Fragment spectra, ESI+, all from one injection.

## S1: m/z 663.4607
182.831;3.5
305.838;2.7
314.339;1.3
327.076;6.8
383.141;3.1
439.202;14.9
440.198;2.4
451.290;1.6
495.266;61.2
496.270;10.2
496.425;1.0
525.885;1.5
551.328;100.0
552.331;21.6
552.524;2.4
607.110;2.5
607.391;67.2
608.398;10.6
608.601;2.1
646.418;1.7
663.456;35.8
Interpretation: [M+H]+ of C42H63O4P, probably Tris(2,4-di-tert-butylphenyl)phosphate, CC(C)(C)c1ccc(OP(=O)(Oc2ccc(C(C)(C)C)cc2C(C)(C)C)Oc2ccc(C(C)(C)C)cc2C(C)(C)C)c(C(C)(C)C)c1. Observed at 757 s.
Peak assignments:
663.456 C42H64O4P+ (precursor)
608.398 C38H57O4P+•
607.391 C38H56O4P+ (C4H8 lost)
551.328 C34H48O4P+
495.266 C30H40O4P+
439.202 C26H32O4P+
327.076 C18H16O4P+
Ranked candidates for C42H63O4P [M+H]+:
Tris(2,4-di-tert-butylphenyl)phosphate, CC(C)(C)c1ccc(OP(=O)(Oc2ccc(C(C)(C)C)cc2C(C)(C)C)Oc2ccc(C(C)(C)C)cc2C(C)(C)C)c(C(C)(C)C)c1, p=82%
other, p=18%

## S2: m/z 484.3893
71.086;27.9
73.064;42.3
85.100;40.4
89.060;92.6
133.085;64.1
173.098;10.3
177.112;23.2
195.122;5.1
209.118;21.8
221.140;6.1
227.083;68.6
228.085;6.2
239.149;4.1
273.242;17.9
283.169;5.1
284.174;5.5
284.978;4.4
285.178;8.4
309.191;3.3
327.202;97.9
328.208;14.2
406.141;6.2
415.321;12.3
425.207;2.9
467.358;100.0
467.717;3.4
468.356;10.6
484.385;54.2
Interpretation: Tentatively CCCCCCCCCCOCCOCCOCCOCCOCCOCCOCCO or a related isomer (C24H50O8, [M+NH4]+). Observed at 761 s.
Peak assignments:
484.385 C24H54NO8+ (precursor)
467.358 C24H51O8+ (NH3 lost)
327.202 C14H31O8+
239.149 C10H23O6+
209.118 C12H17O3+
195.122 C8H19O5+
177.112 C8H17O4+
133.085 C6H13O3+
89.060 C4H9O2+
85.100 C6H13+
73.064 C4H9O+
71.086 C5H11+
Ranked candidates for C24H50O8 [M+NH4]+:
CCCCCCCCCCOCCOCCOCCOCCOCCOCCOCCO, p=46%
CCCCCC(CCC)COCCOCCOCCOCCOCCOCCOCCO, p=6%
CC(C)CCCCCCCOCCOCCOCCOCCOCCOCCOCCO, p=3%
other, p=45%

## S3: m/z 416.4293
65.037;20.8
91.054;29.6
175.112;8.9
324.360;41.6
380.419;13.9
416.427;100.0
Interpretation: Tentatively benzyl-icosyl-dimethylazanium, CCCCCCCCCCCCCCCCCCCC[N+](C)(C)Cc1ccccc1 or a related isomer (C29H54N, [M]+). Observed at 767 s.
Peak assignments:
416.427 C29H54N+ (precursor)
324.360 C22H46N+ (C7H8 lost)
91.054 C7H7+
Ranked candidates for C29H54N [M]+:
benzyl-icosyl-dimethylazanium, CCCCCCCCCCCCCCCCCCCC[N+](C)(C)Cc1ccccc1, p=55%
benzyl-methyl-octadecyl-propylazanium, CCCCCCCCCCCCCCCCCC[N+](C)(CCC)Cc1ccccc1, p=14%
benzyl-dimethyl-(2-methylnonadecyl)azanium, CCCCCCCCCCCCCCCCCC(C)C[N+](C)(C)Cc1ccccc1, p=4%
benzyl-diethyl-octadecylazanium, CCCCCCCCCCCCCCCCCC[N+](CC)(CC)Cc1ccccc1, p=3%
other, p=24%

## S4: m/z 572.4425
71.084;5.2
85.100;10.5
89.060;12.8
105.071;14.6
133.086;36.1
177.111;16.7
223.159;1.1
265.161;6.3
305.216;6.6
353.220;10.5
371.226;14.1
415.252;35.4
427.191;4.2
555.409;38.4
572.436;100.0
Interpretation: Tentatively CCCCCCCCCCOCCOCCOCCOCCOCCOCCOCCOCCOCCO or a related isomer (C28H58O10, [M+NH4]+). Likely class: Organooxygen compounds. Observed at 792 s.
Peak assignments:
572.436 C28H62NO10+ (precursor)
555.409 C28H59O10+ (NH3 lost)
415.252 C18H39O10+
371.226 C16H35O9+
177.111 C8H17O4+
133.086 C6H13O3+
89.060 C4H9O2+
85.100 C6H13+
Ranked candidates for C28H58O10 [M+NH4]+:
CCCCCCCCCCOCCOCCOCCOCCOCCOCCOCCOCCOCCO, p=31%
CC(C)CCCCCCCOCCOCCOCCOCCOCCOCCOCCOCCOCCO, p=6%
other, p=63%

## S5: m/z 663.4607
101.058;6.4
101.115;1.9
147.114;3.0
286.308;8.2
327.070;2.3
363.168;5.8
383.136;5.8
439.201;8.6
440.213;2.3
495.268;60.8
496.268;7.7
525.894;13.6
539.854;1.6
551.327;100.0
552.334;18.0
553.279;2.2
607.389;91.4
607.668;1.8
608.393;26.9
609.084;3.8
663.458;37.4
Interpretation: [M+H]+ of C42H63O4P, probably Tris(2,4-di-tert-butylphenyl)phosphate, CC(C)(C)c1ccc(OP(=O)(Oc2ccc(C(C)(C)C)cc2C(C)(C)C)Oc2ccc(C(C)(C)C)cc2C(C)(C)C)c(C(C)(C)C)c1. Likely class: Organic phosphoric acids and derivatives. Observed at 803 s.
Peak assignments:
663.458 C42H64O4P+ (precursor)
607.389 C38H56O4P+ (C4H8 lost)
552.334 C34H49O4P+•
551.327 C34H48O4P+
495.268 C30H40O4P+
439.201 C26H32O4P+
Ranked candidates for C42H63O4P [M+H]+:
Tris(2,4-di-tert-butylphenyl)phosphate, CC(C)(C)c1ccc(OP(=O)(Oc2ccc(C(C)(C)C)cc2C(C)(C)C)Oc2ccc(C(C)(C)C)cc2C(C)(C)C)c(C(C)(C)C)c1, p=86%
other, p=14%

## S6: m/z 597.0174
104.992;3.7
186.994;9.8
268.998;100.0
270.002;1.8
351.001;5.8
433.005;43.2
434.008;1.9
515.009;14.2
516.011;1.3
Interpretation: Probably not a sample metabolite as such: salt cluster ion, C14H21O14Na8+. Observed at 822 s.

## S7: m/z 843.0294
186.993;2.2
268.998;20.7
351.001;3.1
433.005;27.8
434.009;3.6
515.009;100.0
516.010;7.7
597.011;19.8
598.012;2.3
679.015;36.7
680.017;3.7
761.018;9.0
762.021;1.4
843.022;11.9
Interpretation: Probably not a sample metabolite as such: salt cluster ion, C20H30O20Na11+. Observed at 823 s.

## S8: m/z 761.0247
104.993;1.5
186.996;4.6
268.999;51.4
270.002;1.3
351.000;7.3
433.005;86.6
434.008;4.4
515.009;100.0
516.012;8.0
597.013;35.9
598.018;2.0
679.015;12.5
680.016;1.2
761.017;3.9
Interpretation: Probably not a sample metabolite as such: salt cluster ion, C18H27O18Na10+. Observed at 824 s.

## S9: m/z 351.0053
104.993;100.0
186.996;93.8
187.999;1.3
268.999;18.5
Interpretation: Probably not a sample metabolite as such: salt cluster ion, C8H12O8Na5+. Observed at 826 s.

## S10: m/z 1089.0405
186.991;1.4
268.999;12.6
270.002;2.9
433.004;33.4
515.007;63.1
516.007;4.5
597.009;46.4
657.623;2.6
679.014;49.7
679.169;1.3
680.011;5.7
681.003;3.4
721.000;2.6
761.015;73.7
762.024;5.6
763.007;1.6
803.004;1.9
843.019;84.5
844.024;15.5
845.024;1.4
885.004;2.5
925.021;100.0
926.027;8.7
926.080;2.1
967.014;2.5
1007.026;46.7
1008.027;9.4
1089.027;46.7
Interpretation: Probably not a sample metabolite as such: salt cluster ion, C26H39O26Na14+. Observed at 827 s.

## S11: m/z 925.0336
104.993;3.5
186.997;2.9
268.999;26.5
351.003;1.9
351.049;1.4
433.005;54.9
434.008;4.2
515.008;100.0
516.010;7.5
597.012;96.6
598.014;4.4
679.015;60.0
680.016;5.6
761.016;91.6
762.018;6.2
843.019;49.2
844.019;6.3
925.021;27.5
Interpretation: Probably not a sample metabolite as such: salt cluster ion, C22H33O22Na12+. Observed at 830 s.

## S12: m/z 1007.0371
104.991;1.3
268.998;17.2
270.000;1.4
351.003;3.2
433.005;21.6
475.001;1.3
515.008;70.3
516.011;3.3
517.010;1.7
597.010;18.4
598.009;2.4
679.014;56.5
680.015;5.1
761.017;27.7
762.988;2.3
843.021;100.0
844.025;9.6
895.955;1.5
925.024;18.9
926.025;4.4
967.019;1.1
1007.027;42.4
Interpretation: Probably not a sample metabolite as such: salt cluster ion, C24H36O24Na13+. Observed at 831 s.

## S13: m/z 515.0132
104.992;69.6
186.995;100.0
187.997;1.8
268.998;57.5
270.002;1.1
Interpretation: Probably not a sample metabolite as such: salt cluster ion, C12H18O12Na7+. This scan alone may not settle the call. Observed at 835 s.

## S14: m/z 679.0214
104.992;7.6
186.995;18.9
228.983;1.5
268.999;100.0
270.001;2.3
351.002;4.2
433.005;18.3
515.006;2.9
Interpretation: Probably not a sample metabolite as such: salt cluster ion, C16H24O16Na9+. This scan alone may not settle the call. Observed at 839 s.

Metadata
MS platform: 6560 Q-TOF LC/MS
Study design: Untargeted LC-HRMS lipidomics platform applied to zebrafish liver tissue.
This injection: run type: pooled QC
Data set: Lipidomics of zebrafish liver tissues
Tags: lipidomics
MassIVE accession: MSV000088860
